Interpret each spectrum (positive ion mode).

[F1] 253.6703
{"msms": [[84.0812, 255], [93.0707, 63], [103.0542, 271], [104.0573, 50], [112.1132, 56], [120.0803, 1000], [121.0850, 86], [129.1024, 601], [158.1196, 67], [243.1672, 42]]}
Unassigned. Retention time: 212 s.

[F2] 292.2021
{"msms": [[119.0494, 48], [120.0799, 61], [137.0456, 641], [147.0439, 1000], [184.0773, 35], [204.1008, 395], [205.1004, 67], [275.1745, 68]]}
C16H26N3O2+; most likely C16H25N3O2 as [M+H]+. No structure assigned. Estimated probability 0.89. Retention time: 229 s.
Candidates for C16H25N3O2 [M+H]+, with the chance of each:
  0.18 p-Coumaroyl spermidine, NCCCNCCCCNC(=O)C=Cc1ccc(O)cc1
  0.16 NCCCCNCCCNC(=O)C=Cc1ccc(O)cc1 (in silico)
  0.66 other
Annotated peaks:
  275.1745 = C16H23N2O2+ (loss of NH3)
  204.1008 = C12H14NO2+ (loss of C4H12N2)
  147.0439 = C9H7O2+ (loss of C7H19N3)
  120.0799 = C8H10N+ (loss of C8H16N2O2)
  119.0494 = C8H7O+ (loss of C8H19N3O)

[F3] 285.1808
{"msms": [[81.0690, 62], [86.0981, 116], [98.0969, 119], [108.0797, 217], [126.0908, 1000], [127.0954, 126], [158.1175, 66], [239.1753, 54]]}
C14H25N2O4+; most likely C14H24N2O4 as [M+H]+. No structure assigned. Estimated probability 0.81. Retention time: 235 s.
Annotated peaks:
  239.1753 = C13H23N2O2+ (loss of CH2O2)
  158.1175 = C8H16NO2+ (loss of C6H9NO2)
  126.0908 = C7H12NO+ (loss of C7H13NO3)
  98.0969 = C6H12N+ (loss of C8H13NO4)
  81.0690 = C6H9+

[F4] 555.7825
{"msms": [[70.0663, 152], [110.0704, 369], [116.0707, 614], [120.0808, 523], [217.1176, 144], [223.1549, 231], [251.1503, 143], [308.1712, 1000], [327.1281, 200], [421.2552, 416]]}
Low-mass fragments fit 120.0808 C8H10N+, 116.0707 C5H10NO2+, 70.0663 C4H8N+. Retention time: 236 s.

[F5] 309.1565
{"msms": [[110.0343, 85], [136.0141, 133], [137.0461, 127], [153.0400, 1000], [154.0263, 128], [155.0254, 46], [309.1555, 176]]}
Low-mass fragments fit 110.0343 C4H4N3O+. Formula candidates: C14H21N4O4+ 0.29. Retention time: 241 s.

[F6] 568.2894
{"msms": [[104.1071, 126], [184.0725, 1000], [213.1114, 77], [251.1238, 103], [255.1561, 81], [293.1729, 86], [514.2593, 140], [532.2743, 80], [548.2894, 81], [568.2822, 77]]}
Neutral losses: 3 H2O to 514.2593. Low-mass fragments fit 104.1071 C5H14NO+. Retention time: 260 s.

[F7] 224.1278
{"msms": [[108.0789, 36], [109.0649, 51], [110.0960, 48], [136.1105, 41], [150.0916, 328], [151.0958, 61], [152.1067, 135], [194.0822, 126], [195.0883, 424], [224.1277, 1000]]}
Best ion formula, uncertain: C12H18NO3+. Estimated probability 0.81. Retention time: 261 s.
Annotated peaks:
  224.1277 = C12H18NO3+ (precursor)
  195.0883 = C10H13NO3+•
  194.0822 = C10H12NO3+ (loss of C2H6)
  152.1067 = C9H14NO+ (loss of C3H4O2)
  150.0916 = C9H12NO+ (loss of C3H6O2)
  110.0960 = C7H12N+ (loss of C5H6O3)
  109.0649 = C7H9O+ (loss of C5H9NO2)

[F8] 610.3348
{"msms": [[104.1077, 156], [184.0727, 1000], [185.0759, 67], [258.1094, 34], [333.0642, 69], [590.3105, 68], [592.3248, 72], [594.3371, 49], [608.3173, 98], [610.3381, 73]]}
Best ion formula, uncertain: C28H53NO11P+. Estimated probability 0.75. Retention time: 262 s.
Candidates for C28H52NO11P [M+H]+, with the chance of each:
  0.10 CCCCCC(O)C=CC1OC(O)CC(O)C1CC=CCCCC(=O)OC(CO)COP(=O)([O-])OCC[N+](C)(C)C (in silico)
  0.90 other
Annotated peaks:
  610.3381 = C28H53NO11P+ (precursor)
  592.3248 = C28H51NO10P+ (loss of H2O)
  104.1077 = C5H14NO+

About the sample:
Source given for the study: food metagenome
Mass spectrometer: maXis
Study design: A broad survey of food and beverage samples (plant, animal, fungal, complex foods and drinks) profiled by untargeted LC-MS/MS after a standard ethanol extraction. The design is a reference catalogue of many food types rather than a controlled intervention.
Extract: ethanol-water (19:1)
Material: Trout_raw
Setting: solid material, frozen
Method: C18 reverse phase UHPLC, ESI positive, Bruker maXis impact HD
Dataset: GFOP - Food - Beverage - Data set 1
Repository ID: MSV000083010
